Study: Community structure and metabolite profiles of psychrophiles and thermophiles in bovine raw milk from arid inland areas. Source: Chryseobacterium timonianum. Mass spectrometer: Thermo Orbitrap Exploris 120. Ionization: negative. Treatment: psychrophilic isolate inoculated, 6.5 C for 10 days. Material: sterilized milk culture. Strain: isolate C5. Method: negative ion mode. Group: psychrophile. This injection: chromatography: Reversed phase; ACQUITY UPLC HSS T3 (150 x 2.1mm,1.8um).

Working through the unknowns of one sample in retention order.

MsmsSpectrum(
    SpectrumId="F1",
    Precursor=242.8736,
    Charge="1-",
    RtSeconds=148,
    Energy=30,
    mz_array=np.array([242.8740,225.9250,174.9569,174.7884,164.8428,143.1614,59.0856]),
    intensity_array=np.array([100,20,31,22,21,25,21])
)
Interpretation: Likely inorganic or metal-containing ion. Estimated probability 0.65.

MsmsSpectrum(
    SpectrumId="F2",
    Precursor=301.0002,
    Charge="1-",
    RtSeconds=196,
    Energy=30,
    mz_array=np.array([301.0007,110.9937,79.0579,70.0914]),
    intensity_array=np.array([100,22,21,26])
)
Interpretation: Ion formula probably C14H5O8-.

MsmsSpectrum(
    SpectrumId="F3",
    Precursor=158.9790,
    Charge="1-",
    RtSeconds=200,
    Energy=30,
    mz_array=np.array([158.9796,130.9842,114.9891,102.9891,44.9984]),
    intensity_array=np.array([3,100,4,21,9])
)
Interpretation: Likely magnesium adduct ion: MgC3H3O6-. Estimated probability 0.86.

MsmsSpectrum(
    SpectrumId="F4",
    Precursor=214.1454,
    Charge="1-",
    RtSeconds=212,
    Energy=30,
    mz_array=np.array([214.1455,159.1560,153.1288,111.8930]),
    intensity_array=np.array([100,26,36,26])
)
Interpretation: The ion is C11H20NO3-.

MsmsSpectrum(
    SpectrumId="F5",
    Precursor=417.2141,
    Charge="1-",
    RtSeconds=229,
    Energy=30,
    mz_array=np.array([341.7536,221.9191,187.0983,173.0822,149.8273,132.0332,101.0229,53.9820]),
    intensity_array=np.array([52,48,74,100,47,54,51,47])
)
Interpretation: Ion formula probably C20H33O9-. Much of the strong signal is not assigned to this ion.

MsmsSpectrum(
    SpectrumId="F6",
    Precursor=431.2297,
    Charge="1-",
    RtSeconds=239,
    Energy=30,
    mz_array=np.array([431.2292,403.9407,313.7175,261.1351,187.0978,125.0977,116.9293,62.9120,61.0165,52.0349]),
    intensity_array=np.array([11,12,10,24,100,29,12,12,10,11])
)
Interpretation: Ion formula probably C21H35O9-.
Assigned peaks: 125.0977 C8H13O-; 187.0978 C9H15O4-; 261.1351 C12H21O6-; 431.2292 C21H35O9- precursor

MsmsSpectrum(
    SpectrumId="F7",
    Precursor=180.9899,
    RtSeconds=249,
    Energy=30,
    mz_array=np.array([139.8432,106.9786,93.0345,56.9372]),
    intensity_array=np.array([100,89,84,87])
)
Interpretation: Likely inorganic or metal-containing ion. Estimated probability 0.65.

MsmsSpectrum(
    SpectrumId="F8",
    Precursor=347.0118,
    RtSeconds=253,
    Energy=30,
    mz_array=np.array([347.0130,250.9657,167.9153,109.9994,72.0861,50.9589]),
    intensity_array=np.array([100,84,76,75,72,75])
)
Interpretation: Likely inorganic or metal-containing ion. Estimated probability 0.65.

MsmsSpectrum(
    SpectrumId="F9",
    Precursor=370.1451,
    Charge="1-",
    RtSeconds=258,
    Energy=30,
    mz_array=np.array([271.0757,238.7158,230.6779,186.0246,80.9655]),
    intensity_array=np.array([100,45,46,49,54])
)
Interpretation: Ion formula probably C16H24N3O5S-. Estimated probability 0.54.
Assigned peaks: 80.9655 HO3S-; 271.0757 C11H15N2O4S- (loss of C5H9NO)

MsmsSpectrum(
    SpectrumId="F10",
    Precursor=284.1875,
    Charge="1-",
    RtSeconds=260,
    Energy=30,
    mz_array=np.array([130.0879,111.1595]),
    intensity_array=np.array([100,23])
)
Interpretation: Ion C15H26NO4-, likely [M-H]- of C15H27NO4; structure open. A better scan would help confirm this. Estimated probability 0.74.
Assigned peaks: 130.0879 C6H12NO2-

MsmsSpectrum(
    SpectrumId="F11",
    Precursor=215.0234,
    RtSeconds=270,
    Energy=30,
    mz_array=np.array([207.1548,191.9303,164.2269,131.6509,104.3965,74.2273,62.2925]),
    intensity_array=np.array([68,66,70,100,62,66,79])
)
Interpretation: Ion formula probably C8H8ClN2O3-. Another ion of the same compound would help confirm this. Much of the strong signal is not assigned to this ion.

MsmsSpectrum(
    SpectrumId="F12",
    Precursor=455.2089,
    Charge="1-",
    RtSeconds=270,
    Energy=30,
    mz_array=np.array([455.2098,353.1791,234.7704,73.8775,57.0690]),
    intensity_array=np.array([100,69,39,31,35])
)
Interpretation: Ion formula probably C26H31O7-.

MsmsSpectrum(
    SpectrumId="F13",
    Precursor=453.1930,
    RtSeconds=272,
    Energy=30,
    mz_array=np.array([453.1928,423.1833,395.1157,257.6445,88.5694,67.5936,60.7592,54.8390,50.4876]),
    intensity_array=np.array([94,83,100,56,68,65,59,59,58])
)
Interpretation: Ion formula probably C26H29O7-. A better scan would help confirm this. Much of the strong signal is not assigned to this ion.

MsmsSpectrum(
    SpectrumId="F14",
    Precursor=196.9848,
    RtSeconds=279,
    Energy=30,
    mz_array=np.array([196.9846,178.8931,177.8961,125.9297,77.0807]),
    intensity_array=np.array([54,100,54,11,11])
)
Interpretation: Likely inorganic or metal-containing ion. Estimated probability 0.65. The spectrum may be mixed.

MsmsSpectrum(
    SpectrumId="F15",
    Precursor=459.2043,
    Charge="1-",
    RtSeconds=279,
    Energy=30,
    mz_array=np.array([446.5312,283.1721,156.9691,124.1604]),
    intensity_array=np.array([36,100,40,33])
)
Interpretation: Ion formula probably C25H31O8-. Much of the strong signal is not assigned to this ion.

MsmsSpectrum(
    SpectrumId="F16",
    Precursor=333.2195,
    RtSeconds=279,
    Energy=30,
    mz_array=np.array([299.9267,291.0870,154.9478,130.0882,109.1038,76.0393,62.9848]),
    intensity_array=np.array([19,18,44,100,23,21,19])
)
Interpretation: Ion formula probably C19H29N2O3-. Much of the strong signal is not assigned to this ion. The spectrum may be mixed.

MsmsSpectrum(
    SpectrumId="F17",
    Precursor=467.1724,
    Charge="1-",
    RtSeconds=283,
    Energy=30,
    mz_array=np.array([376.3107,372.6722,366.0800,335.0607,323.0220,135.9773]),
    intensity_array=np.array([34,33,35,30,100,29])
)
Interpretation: Ion formula probably C26H27O8-. A better scan would help confirm this. Much of the strong signal is not assigned to this ion.

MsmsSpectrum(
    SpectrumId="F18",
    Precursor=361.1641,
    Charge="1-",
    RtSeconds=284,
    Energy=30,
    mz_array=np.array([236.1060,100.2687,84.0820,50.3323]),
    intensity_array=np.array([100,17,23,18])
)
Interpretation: Ion C18H26NaO6-, likely [M-H+HCOONa]- of C17H26O4; structure open. Another ion of the same compound would help confirm this. Estimated probability 0.91.
Assigned peaks: 236.1060 C13H16O4-•

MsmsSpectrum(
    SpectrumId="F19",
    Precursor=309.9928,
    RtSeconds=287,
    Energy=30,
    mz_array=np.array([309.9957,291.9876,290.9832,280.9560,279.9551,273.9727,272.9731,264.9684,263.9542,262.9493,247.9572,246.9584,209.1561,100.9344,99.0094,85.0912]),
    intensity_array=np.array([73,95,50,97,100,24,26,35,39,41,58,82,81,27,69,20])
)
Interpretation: Likely inorganic or metal-containing ion. Estimated probability 0.65.

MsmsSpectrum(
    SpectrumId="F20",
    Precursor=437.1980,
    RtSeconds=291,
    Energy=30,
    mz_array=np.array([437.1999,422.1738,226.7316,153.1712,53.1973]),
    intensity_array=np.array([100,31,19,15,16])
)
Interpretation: Ion formula probably C26H29O6-. A better scan would help confirm this. The spectrum may be mixed.

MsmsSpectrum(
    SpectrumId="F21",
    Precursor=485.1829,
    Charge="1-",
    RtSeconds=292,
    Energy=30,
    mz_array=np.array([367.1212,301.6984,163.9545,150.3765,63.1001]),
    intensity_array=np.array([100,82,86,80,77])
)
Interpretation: Ion formula probably C26H29O9-. Much of the strong signal is not assigned to this ion.

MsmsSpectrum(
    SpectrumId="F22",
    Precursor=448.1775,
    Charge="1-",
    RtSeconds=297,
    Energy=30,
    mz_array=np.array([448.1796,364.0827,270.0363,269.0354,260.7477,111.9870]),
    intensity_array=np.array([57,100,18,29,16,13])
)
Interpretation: Ion formula probably C26H26NO6-. Estimated probability 0.88.
Structure candidates for C26H27NO6 [M-H]-, most likely first: COc1cc(-c2ccc(O)cc2)c(OC)c(O)c1-c1ccc(OCC=C(C)C)c(C(N)=O)c1 (0.09); COc1cc(-c2ccc(O)cc2)c(OC)c(C(N)=O)c1-c1ccc(OCC=C(C)C)c(O)c1 (0.05); not listed (0.86)
Assigned peaks: 364.0827 C20H14NO6- (loss of C6H12); 448.1796 C26H26NO6- precursor

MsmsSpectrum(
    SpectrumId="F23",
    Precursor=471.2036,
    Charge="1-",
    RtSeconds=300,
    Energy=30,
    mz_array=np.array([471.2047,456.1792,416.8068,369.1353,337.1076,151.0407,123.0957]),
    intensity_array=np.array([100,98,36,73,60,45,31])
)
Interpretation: Ion formula probably C26H31O8-. Estimated probability 0.52.
Assigned peaks: 151.0407 C8H7O3-; 337.1076 C20H17O5-; 369.1353 C21H21O6-; 456.1792 C25H28O8-•; 471.2047 C26H31O8- precursor

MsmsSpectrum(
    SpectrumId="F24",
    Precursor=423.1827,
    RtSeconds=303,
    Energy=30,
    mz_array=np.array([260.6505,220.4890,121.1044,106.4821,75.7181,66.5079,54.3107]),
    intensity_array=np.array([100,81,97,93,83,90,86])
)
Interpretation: Ion formula probably C25H27O6-. Another ion of the same compound would help confirm this. Much of the strong signal is not assigned to this ion.

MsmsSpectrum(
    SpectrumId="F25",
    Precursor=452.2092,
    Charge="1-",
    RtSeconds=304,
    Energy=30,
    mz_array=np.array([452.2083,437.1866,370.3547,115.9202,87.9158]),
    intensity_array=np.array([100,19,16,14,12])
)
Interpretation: Ion formula probably C26H30NO6-.
